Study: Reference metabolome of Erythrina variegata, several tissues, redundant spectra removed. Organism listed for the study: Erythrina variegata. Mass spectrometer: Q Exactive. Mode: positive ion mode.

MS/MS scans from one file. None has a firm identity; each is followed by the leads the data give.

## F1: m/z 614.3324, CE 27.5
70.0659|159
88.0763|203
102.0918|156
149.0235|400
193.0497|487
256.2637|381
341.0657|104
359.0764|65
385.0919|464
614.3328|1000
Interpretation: Low-mass fragments fit 102.0918 C5H12NO+, 88.0763 C4H10NO+. Ranked ion formulas (unconfirmed): C34H48NO9+, score 0.47. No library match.

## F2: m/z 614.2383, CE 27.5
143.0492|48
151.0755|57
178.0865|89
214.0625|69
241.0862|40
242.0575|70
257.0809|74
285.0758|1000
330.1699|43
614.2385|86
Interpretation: Ranked ion formulas (unconfirmed): C35H36NO9+, score 0.49; C30H41NNaO9S+, score 0.10; C27H40N3O11S+, score 0.08. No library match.

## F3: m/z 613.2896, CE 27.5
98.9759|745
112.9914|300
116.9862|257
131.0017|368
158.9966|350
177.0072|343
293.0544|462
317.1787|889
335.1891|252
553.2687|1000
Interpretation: Losses from the precursor: C2H4O2 to 553.2687. No formula scored well. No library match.
